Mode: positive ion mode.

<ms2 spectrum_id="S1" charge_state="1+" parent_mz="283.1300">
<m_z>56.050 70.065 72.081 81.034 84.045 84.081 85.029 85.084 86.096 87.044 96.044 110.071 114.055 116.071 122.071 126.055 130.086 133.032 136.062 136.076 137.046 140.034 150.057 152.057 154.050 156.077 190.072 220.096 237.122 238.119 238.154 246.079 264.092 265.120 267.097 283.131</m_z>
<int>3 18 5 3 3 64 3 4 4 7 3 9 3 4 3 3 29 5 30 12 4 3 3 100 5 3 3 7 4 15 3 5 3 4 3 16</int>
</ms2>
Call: Best ion formula, uncertain: C13H19N2O5+. RT = 0.4 min

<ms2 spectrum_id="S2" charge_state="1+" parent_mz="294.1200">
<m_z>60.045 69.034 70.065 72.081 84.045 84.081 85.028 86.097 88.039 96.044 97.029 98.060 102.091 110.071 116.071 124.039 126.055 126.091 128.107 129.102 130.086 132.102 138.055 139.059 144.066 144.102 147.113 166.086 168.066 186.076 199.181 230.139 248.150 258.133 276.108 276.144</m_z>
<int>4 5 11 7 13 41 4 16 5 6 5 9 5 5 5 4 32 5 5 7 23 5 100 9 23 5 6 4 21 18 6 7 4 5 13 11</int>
<assignment>"C2H6NO+" "C4H5O+" "C4H8N+" "C4H10N+" "C4H6NO+" "C5H10N+" "C4H5O2+" "C5H12N+" "C3H6NO2+" "C5H6NO+" "C5H5O2+" "C5H8NO+" "C5H12NO+" "" "C5H10NO2+" "" "C6H8NO2+" "C7H12NO+" "C7H14NO+" "" "C6H12NO2+" "C6H14NO2+" "C7H8NO2+" "" "C6H10NO3+" "C7H14NO2+" "" "C9H12NO2+" "C8H10NO3+" "C8H12NO4+" "" "" "" "" "C11H18NO7+" ""</assignment>
</ms2>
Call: [M+H]+ of C11H19NO8; best candidate, uncertain: N-Acetylmuramic Acid, CC(=O)NC1C(O)OC(CO)C(O)C1OC(C)C(=O)O. Class: Organooxygen compounds. RT = 0.4 min.
Chance of each structure for C11H19NO8 [M+H]+: N-Acetylmuramic Acid, CC(=O)NC1C(O)OC(CO)C(O)C1OC(C)C(=O)O 67%; none of these 33%

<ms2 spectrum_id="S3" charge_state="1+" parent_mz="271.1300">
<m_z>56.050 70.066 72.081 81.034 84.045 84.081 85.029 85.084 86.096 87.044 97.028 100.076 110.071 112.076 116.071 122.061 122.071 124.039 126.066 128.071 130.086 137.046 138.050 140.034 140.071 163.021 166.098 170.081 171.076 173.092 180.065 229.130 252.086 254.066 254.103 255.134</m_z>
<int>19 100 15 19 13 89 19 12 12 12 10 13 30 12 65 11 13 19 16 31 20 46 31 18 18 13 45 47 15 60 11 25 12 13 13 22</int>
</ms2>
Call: Losses from the precursor: NH3 to 254.103. Ranked ion formulas (unconfirmed): C12H19N2O5+ (81% of fragment height). If right, neutral C12H18N2O5, [M+H]+. Assuming C12H19N2O5+: fragment formulas: 254.103 C12H16NO5+, 180.065 C9H10NO3+, 173.092 C7H13N2O3+, 171.076 C7H11N2O3+, 170.081 C8H12NO3+, 140.071 C7H10NO2+, 140.034 C6H6NO3+, 130.086 C6H12NO2+, 128.071 C6H10NO2+, 124.039 C6H6NO2+, 122.061 C7H8NO+, 116.071 C5H10NO2+, 112.076 C6H10NO+, 100.076 C5H10NO+, 97.028 C5H5O2+, 87.044 C4H7O2+, 86.096 C5H12N+, 85.029 C4H5O2+, 84.081 C5H10N+, 84.045 C4H6NO+, 81.034 C5H5O+, 72.081 C4H10N+, 70.066 C4H8N+, 56.050 C3H6N+. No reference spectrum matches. RT = 0.4 min

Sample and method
Organism or sample type: Mus musculus
Instrument: Q Exactive
Study design: Fecal metabolomics of mice subjected to sleep disruption compared with undisturbed controls. Mice on regular chow or high-fat diet were sampled before sleep disruption and 2 and 4 days after it began.
Preparation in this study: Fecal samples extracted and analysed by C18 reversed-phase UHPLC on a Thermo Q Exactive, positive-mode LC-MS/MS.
Material: feces
Strain: C57BL/6N
Treatment: sleep disruption
Latitude and longitude as deposited: 42.06 N, 87.67 W
Method: C18 RP UHPLC, Q Exactive, positive mode
Medium: regular chow diet
Time: before sleep disruption
Dataset: ONR MouseStudy
